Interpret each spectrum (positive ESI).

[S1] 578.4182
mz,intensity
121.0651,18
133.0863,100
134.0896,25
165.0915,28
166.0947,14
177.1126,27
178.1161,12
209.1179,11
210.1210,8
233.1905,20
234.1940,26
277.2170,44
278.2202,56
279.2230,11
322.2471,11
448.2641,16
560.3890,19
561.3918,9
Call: C30H58NO9+; most likely C30H54O9 as [M+NH4]+. No structure assigned. What was isolated is the M+2 isotope of that ion. Confidence 0.82. Retention time: 5.9 min.

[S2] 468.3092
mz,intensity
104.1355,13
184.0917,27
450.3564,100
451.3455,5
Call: Composition C22H47NO7P+; not identified further. A better scan would help confirm this. Much of the strong signal is not assigned to this ion. Retention time: 6.4 min.

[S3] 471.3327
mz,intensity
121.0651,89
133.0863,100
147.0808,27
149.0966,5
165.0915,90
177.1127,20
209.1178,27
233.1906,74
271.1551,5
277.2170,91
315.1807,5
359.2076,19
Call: Tentatively CC(C)(C)CC(C)(C)c1ccc(OCCOCCOCCOCCOCCOCCO)cc1 (C26H46O7, [M+H]+). Class: Benzene and substituted derivatives. Confidence 0.67. Retention time: 6.1 min.
Possible structures for C26H46O7 [M+H]+ (probability): 0.67 CC(C)(C)CC(C)(C)c1ccc(OCCOCCOCCOCCOCCOCCO)cc1 | 0.33 none of these
Peaks: 359.2076: C18H31O7+ | 315.1807: C16H27O6+ | 277.2170: C18H29O2+ | 271.1551: C14H23O5+ | 233.1906: C16H25O+ | 209.1178: C12H17O3+ | 165.0915: C10H13O2+ | 149.0966: C10H13O+ | 147.0808: C10H11O+ | 121.0651: C8H9O+

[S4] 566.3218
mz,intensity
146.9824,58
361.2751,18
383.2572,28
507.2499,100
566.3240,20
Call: Probably LPC 20:4, C28H50NO7P, as [M+Na]+. Confidence 0.89. Retention time: 6.5 min.
Peaks: 566.3240: C28H50NNaO7P+ (precursor) | 507.2499: C25H41NaO7P+ (C3H9N lost) | 361.2751: C23H37O3+ | 146.9824: C2H5NaO4P+

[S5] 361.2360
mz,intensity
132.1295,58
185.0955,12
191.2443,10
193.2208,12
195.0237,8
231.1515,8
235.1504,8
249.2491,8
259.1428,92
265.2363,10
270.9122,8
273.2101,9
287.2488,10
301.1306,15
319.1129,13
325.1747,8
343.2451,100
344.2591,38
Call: Tentative composition C20H34NaO4+. This ion alone may not settle the call. Retention time: 6.5 min.

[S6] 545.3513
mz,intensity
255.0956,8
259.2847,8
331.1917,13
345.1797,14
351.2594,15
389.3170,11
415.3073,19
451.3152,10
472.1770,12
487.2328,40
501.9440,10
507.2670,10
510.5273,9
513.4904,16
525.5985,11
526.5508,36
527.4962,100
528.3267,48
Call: Tentative composition C31H50N2O4P+. This ion alone may not settle the call. Much of the strong signal is not assigned to this ion. Retention time: 6.2 min.

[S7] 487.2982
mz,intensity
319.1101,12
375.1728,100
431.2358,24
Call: Tentatively CC(C)(C)c1cc2c(c(C(C)(C)C)c1)OP(=O)(O)Oc1c(cc(C(C)(C)C)cc1C(C)(C)C)C2 (C29H43O4P, [M+H]+). Class: Organic phosphoric acids and derivatives. Confidence 0.52. Retention time: 6.2 min.
Possible structures for C29H43O4P [M+H]+ (probability): 0.52 CC(C)(C)c1cc2c(c(C(C)(C)C)c1)OP(=O)(O)Oc1c(cc(C(C)(C)C)cc1C(C)(C)C)C2 | 0.04 CC(C)(C)c1ccc2c(C(C)(C)C)c1Cc1c(C(C)(C)C)ccc(c1C(C)(C)C)OP(=O)(O)O2 | 0.04 COP1(=O)Oc2c(cc(C(C)(C)C)cc2C(C)(C)C)-c2cc(C(C)(C)C)cc(C(C)(C)C)c2O1 | 0.04 CC(C)(C)c1cc2c(c(C(C)(C)C)c1)Cc1c(cc(C(C)(C)C)cc1C(C)(C)C)OP(=O)(O)O2 | 0.36 none of these
Peaks: 431.2358: C25H36O4P+ (C4H8 lost) | 375.1728: C21H28O4P+ | 319.1101: C17H20O4P+

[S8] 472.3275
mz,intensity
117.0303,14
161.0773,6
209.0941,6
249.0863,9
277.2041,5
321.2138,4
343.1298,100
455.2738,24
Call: Composition C25H46NO7+; not identified further. A better scan would help confirm this. Much of the strong signal is not assigned to this ion. Retention time: 6.5 min.

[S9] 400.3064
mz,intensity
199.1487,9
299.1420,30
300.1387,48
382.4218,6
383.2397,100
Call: Tentative composition C22H42NO5+. Much of the strong signal is not assigned to this ion. Retention time: 6.4 min.

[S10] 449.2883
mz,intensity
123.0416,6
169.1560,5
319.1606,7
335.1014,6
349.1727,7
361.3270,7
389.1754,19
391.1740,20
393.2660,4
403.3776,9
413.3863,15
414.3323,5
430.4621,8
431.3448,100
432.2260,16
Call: Composition C24H42NaO6+; not identified further. This ion alone may not settle the call. Much of the strong signal is not assigned to this ion. Retention time: 6.3 min.

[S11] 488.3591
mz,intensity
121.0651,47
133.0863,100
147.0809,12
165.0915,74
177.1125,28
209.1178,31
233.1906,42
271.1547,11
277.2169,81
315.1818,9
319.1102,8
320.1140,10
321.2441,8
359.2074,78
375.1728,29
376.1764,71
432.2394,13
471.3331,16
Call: [M+NH4]+ of C26H46O7, probably CC(C)(C)CC(C)(C)c1ccc(OCCOCCOCCOCCOCCOCCO)cc1. Class: Benzene and substituted derivatives. Confidence 0.71. Retention time: 6.2 min.
Possible structures for C26H46O7 [M+NH4]+ (probability): 0.71 CC(C)(C)CC(C)(C)c1ccc(OCCOCCOCCOCCOCCOCCO)cc1 | 0.29 none of these
Peaks: 471.3331: C26H47O7+ (NH3 lost) | 359.2074: C18H31O7+ from *c1ccc(OCCOCCOCCOCCOCCOCCO)cc1 | 315.1818: C16H27O6+ | 271.1547: C14H23O5+ | 233.1906: C16H25O+ from *CCOc1ccc(C(C)(C)CC(C)(C)C)cc1 | 209.1178: C12H17O3+ | 165.0915: C10H13O2+ | 147.0809: C10H11O+ | 121.0651: C8H9O+

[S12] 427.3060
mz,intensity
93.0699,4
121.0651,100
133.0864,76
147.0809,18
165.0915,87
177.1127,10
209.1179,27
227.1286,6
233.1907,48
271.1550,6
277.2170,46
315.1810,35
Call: Tentatively CC(C)(C)CC(C)(C)c1ccc(OCCOCCOCCOCCOCCO)cc1 (C24H42O6, [M+H]+). Class: Benzene and substituted derivatives. Confidence 0.69. Retention time: 6.2 min.
Possible structures for C24H42O6 [M+H]+ (probability): 0.69 CC(C)(C)CC(C)(C)c1ccc(OCCOCCOCCOCCOCCO)cc1 | 0.04 CCCCCC(C)(C)c1ccc(OCCOCCOCCOCCOCCO)cc1 | 0.27 none of these
Peaks: 315.1810: C16H27O6+ | 277.2170: C18H29O2+ | 271.1550: C14H23O5+ | 233.1907: C16H25O+ | 227.1286: C12H19O4+ | 209.1179: C12H17O3+ | 165.0915: C10H13O2+ | 147.0809: C10H11O+ | 121.0651: C8H9O+ | 93.0699: C7H9+

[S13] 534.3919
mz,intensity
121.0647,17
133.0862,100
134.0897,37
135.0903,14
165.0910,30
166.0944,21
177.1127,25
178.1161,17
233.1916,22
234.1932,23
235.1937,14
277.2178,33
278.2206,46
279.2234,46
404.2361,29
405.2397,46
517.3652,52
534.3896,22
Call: Tentative composition C28H54NO8+. What was isolated is the M+2 isotope of that ion. Retention time: 6.0 min.

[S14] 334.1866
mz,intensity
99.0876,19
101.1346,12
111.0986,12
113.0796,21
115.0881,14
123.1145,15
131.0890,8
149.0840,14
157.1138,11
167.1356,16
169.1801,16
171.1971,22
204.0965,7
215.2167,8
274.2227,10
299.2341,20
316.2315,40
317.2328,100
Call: Composition C15H28NO7+; not identified further. A better scan would help confirm this. Much of the strong signal is not assigned to this ion. Retention time: 6.0 min.

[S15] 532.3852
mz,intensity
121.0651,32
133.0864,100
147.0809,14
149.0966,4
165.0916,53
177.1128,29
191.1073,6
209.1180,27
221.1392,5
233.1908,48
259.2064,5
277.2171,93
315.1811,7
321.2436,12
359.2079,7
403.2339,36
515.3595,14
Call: [M+NH4]+ of C28H50O8, probably CC(C)(C)CC(C)(C)c1ccc(OCCOCCOCCOCCOCCOCCOCCO)cc1. Class: Benzene and substituted derivatives. Confidence 0.73. Retention time: 5.9 min.
Possible structures for C28H50O8 [M+NH4]+ (probability): 0.73 CC(C)(C)CC(C)(C)c1ccc(OCCOCCOCCOCCOCCOCCOCCO)cc1 | 0.27 none of these
Peaks: 515.3595: C28H51O8+ (NH3 lost) | 403.2339: C20H35O8+ from *c1ccc(OCCOCCOCCOCCOCCOCCOCCO)cc1 | 359.2079: C18H31O7+ | 315.1811: C16H27O6+ | 277.2171: C18H29O2+ from *CCOCCOc1ccc(C(C)(C)CC(C)(C)C)cc1 | 259.2064: C18H27O+ | 233.1908: C16H25O+ from *CCOc1ccc(C(C)(C)CC(C)(C)C)cc1 | 209.1180: C12H17O3+ | 191.1073: C12H15O2+ | 165.0916: C10H13O2+ | 149.0966: C10H13O+ | 147.0809: C10H11O+ | 121.0651: C8H9O+

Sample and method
Sample origin: Homo sapiens
Acquired on: LTQ Velos ETD
Sample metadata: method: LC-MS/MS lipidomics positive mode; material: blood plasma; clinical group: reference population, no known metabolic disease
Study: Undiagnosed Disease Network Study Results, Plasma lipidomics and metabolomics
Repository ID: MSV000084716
